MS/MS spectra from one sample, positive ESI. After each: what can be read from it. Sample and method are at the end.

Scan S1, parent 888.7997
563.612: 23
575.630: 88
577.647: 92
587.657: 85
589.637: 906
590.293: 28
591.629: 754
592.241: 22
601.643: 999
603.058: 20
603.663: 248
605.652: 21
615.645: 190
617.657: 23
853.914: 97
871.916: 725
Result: Ion formula probably C56H106NO6+. Eluted at 28.1 min.

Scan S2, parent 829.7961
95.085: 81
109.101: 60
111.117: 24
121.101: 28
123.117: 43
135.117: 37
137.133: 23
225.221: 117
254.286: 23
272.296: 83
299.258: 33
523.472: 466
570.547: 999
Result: By mass alone: 109.101 C8H13+, 95.085 C7H11+. No formula scored well. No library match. Eluted at 27.8 min.

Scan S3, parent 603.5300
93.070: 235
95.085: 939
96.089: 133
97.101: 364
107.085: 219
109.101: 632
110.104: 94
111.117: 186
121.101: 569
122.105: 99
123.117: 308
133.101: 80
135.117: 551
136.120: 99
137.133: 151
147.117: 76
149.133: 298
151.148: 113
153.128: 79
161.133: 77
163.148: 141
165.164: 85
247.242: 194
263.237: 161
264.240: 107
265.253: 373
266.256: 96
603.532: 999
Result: Ranked ion formulas (unconfirmed): C34H71N2O6+ 0.73. If C34H71N2O6+: peaks explained: 265.253 C18H33O+, 263.237 C18H31O+, 247.242 C18H31+, 165.164 C12H21+, 163.148 C12H19+, 161.133 C12H17+, 153.128 C10H17O+, 151.148 C11H19+, 149.133 C11H17+, 147.117 C11H15+, 137.133 C10H17+, 135.117 C10H15+, 133.101 C10H13+, 123.117 C9H15+, 121.101 C9H13+, 111.117 C8H15+, 109.101 C8H13+, 107.085 C8H11+, 97.101 C7H13+, 95.085 C7H11+, 93.070 C7H9+. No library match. Eluted at 27.8 min.

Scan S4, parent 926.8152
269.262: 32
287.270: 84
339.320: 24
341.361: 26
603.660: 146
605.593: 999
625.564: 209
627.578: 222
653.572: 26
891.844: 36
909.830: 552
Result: The ion is C59H108NO6+. A better scan would help confirm this. Eluted at 28.1 min.

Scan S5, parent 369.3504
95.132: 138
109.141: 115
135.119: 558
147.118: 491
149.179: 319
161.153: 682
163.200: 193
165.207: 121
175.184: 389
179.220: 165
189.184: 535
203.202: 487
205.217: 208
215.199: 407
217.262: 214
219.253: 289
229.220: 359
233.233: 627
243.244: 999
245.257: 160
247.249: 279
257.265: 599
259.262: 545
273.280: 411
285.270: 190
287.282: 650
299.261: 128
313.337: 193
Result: Ion formula probably C27H45+. A better scan would help confirm this. Some main peaks are unassigned, so the spectrum may be mixed. Eluted at 28.2 min.

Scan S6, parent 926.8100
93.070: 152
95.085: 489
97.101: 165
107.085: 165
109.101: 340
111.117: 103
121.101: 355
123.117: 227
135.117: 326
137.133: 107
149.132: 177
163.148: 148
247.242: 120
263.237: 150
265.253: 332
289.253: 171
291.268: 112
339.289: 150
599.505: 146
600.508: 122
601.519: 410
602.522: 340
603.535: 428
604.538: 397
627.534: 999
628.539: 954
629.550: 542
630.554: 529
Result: By mass alone: 163.148 C12H19+, 149.132 C11H17+, 137.133 C10H17+, 135.117 C10H15+, 123.117 C9H15+, 121.101 C9H13+, 111.117 C8H15+, 109.101 C8H13+, 107.085 C8H11+, 97.101 C7H13+, 95.085 C7H11+, 93.070 C7H9+. No formula scored well. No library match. Eluted at 27.8 min.

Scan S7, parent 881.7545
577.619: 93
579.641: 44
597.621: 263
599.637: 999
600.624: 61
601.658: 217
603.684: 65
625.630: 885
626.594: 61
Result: The ion is C55H102NaO6+. A better scan would help confirm this. Eluted at 28.3 min.

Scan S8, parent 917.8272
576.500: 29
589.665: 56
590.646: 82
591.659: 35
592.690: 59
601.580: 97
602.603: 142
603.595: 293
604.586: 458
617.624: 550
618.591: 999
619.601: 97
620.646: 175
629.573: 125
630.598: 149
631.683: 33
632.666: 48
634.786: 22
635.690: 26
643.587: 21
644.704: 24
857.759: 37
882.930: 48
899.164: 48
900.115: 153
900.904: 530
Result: Ion formula probably C57H109N2O6+. Another ion of the same compound would help confirm this. Eluted at 28.4 min.

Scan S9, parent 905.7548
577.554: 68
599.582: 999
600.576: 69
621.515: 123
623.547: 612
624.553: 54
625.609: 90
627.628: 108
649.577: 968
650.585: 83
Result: The ion is C57H102NaO6+. A better scan would help confirm this. Eluted at 28.1 min.

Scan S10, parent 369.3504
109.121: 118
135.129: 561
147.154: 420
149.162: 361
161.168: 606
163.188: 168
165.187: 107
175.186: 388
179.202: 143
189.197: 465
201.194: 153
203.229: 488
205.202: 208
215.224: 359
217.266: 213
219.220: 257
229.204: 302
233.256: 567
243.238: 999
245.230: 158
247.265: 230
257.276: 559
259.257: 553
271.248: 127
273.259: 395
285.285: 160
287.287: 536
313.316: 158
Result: The ion is C27H45+. A better scan would help confirm this. Some main peaks are unassigned, so the spectrum may be mixed. Eluted at 28.0 min.

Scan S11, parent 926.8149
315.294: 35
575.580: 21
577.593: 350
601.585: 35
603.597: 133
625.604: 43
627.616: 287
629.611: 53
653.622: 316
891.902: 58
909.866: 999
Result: The ion is C59H108NO6+. A better scan would help confirm this. Eluted at 28.0 min.

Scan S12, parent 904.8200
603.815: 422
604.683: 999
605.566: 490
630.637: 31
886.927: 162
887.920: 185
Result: Ion formula probably C57H108NO6+. What was isolated is the M+2 isotope of that ion. Eluted at 28.2 min.

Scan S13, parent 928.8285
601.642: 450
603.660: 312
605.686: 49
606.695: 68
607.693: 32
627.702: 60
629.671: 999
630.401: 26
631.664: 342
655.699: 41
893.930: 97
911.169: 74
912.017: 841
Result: The ion is C59H110NO6+. A better scan would help confirm this. Eluted at 28.3 min.

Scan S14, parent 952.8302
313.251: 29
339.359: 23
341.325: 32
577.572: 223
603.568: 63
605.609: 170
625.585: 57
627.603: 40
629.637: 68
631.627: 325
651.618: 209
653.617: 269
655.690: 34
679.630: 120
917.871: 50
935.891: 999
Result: Ion formula probably C61H110NO6+. Eluted at 28.1 min.

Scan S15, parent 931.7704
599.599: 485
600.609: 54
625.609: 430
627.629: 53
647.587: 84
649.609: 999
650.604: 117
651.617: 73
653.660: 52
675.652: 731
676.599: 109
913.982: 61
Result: The ion is C59H104NaO6+. A better scan would help confirm this. Eluted at 28.0 min.

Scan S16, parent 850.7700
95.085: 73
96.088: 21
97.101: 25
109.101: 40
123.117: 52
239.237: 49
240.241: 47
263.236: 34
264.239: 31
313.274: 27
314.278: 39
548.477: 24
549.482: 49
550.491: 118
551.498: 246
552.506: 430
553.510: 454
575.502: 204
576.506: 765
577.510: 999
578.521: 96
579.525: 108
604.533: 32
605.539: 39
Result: By mass alone: 123.117 C9H15+, 95.085 C7H11+. No formula scored well. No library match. Eluted at 27.8 min.

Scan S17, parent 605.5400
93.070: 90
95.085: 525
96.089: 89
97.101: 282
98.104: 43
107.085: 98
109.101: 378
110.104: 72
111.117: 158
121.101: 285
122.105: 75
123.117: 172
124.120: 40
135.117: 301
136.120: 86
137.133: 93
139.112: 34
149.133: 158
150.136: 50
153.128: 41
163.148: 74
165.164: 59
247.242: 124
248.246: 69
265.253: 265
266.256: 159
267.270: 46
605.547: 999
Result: By mass alone: 165.164 C12H21+, 163.148 C12H19+, 153.128 C10H17O+, 149.133 C11H17+, 139.112 C9H15O+, 137.133 C10H17+, 135.117 C10H15+, 123.117 C9H15+, 121.101 C9H13+, 111.117 C8H15+, 109.101 C8H13+, 107.085 C8H11+, 97.101 C7H13+, 95.085 C7H11+, 93.070 C7H9+. No formula scored well. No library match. Eluted at 28.3 min.

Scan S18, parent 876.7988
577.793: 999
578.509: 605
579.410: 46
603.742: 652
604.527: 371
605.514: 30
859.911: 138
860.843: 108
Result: Ion formula probably C55H106NO6+. Eluted at 28.1 min.

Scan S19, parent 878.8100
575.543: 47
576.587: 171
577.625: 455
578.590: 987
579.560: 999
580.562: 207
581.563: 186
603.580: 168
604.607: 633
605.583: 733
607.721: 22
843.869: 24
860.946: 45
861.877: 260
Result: Ion formula probably C55H106NO6+. What was isolated is the M+2 isotope of that ion. Eluted at 28.3 min.

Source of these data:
Species: Homo sapiens
Mass spectrometer: LTQ Velos ETD
Study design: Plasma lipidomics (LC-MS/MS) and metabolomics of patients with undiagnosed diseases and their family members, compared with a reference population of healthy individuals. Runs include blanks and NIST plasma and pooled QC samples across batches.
Material: blood plasma
Method: LC-MS/MS lipidomics, positive mode
Study: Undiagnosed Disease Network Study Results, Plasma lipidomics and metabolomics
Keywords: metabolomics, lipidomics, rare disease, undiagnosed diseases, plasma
